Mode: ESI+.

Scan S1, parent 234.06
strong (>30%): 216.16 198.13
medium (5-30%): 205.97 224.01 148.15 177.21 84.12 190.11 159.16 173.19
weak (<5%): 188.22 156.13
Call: Ion formula probably C8H12NO7+. This ion alone may not settle the call. It comes off at 614 s. CE 35.

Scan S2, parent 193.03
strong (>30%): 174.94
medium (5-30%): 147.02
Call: Ion formula probably C6H9O7+. This scan alone may not settle the call. It comes off at 615 s. CE 35.

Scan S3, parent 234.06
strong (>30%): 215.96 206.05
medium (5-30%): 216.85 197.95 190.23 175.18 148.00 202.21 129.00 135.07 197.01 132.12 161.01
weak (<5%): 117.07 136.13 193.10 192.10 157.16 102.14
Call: Ion formula probably C8H12NO7+. This ion alone may not settle the call. It comes off at 616 s. CE 35.

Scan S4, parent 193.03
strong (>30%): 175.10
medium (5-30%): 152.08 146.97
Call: Ion formula probably C6H9O7+. This scan alone may not settle the call. It comes off at 616 s. CE 35.

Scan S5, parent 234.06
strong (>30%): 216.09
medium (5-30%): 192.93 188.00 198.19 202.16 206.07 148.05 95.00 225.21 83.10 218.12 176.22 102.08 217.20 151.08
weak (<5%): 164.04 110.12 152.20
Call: Ion formula probably C8H12NO7+. This ion alone may not settle the call. It comes off at 618 s. CE 35.

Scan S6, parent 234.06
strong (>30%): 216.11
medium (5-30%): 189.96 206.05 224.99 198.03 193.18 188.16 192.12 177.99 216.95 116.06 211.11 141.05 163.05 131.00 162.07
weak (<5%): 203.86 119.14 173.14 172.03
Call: Ion formula probably C8H12NO7+. This ion alone may not settle the call. It comes off at 620 s. CE 35.

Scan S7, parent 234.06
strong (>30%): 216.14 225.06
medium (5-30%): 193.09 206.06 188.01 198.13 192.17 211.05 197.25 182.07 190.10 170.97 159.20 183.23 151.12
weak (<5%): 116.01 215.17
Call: Ion formula probably C8H12NO7+. This ion alone may not settle the call. It comes off at 622 s. CE 35.

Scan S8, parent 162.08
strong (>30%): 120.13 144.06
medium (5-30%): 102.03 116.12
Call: Ion formula probably C6H12NO4+. This scan alone may not settle the call. It comes off at 637 s. CE 35.

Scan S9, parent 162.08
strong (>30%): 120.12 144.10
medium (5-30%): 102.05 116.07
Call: Ion formula probably C6H12NO4+. It comes off at 638 s. CE 35.

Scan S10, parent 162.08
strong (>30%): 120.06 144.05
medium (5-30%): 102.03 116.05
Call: The ion is C6H12NO4+. This scan alone may not settle the call. It comes off at 643 s. CE 35.

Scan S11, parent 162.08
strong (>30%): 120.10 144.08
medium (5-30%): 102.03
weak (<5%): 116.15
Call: Ion formula probably C6H12NO4+. This scan alone may not settle the call. It comes off at 648 s. CE 35.

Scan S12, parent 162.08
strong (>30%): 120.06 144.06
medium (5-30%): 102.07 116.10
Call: The ion is C6H12NO4+. This scan alone may not settle the call. (p = 0.92). It comes off at 650 s. CE 35.

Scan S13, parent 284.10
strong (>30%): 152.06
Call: Ion formula probably C10H14N5O5+. This scan alone may not settle the call. It comes off at 686 s. CE 35.

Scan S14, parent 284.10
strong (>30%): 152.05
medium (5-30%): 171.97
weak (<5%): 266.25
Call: Ion formula probably C10H14N5O5+. This scan alone may not settle the call. (p = 0.87). It comes off at 688 s. CE 35.
Chance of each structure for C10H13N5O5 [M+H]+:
  Guanosine, Nc1nc2c(ncn2C2OC(CO)C(O)C2O)c(=O)[nH]1: 21%
  Crotonoside, Nc1nc(O)nc2c1ncn2C1OC(CO)C(O)C1O: 3%
  not listed: 76%

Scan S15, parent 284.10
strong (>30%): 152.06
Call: Ion formula probably C10H14N5O5+. This scan alone may not settle the call. It comes off at 690 s. CE 35.

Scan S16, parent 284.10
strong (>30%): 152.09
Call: Ion formula probably C10H14N5O5+. This scan alone may not settle the call. It comes off at 691 s. CE 35.

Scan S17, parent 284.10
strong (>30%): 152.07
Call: Ion formula probably C10H14N5O5+. This scan alone may not settle the call. (p = 0.88). It comes off at 695 s. CE 35.
Chance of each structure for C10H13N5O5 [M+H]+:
  Guanosine, Nc1nc2c(ncn2C2OC(CO)C(O)C2O)c(=O)[nH]1: 21%
  Crotonoside, Nc1nc(O)nc2c1ncn2C1OC(CO)C(O)C1O: 3%
  not listed: 76%

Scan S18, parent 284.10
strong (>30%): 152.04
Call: Ion formula probably C10H14N5O5+. This scan alone may not settle the call. (p = 0.88). It comes off at 697 s. CE 35.
Chance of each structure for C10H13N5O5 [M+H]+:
  Guanosine, Nc1nc2c(ncn2C2OC(CO)C(O)C2O)c(=O)[nH]1: 21%
  Crotonoside, Nc1nc(O)nc2c1ncn2C1OC(CO)C(O)C1O: 3%
  not listed: 76%

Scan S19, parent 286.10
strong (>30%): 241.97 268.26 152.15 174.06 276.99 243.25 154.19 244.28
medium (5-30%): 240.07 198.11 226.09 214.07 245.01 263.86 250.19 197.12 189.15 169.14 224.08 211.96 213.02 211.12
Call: Ion formula probably C11H16N3O6+. This ion alone may not settle the call. It comes off at 699 s. CE 35.

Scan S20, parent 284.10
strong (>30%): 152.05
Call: Ion formula probably C10H14N5O5+. This scan alone may not settle the call. It comes off at 699 s. CE 35.

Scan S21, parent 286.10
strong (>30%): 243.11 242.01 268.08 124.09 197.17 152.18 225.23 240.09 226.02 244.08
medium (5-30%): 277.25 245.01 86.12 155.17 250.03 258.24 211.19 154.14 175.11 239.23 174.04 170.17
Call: Ion formula probably C11H16N3O6+. This ion alone may not settle the call. It comes off at 701 s. CE 35.

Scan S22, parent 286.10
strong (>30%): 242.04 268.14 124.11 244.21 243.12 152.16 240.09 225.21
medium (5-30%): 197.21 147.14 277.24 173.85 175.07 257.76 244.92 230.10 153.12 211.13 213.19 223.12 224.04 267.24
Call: Ion formula probably C11H16N3O6+. This ion alone may not settle the call. It comes off at 702 s. CE 35.

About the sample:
Listed for the study as a whole: Solanum lycopersicum, Solanum peruvianum, Solanum pennellii, Solanum galapagense
Mass spectrometer: LTQ-FT (Thermo Fisher Scientific)
Sample: organism: Solanum peruvianum; cultivar: LA0372; tissue: fruit
Study: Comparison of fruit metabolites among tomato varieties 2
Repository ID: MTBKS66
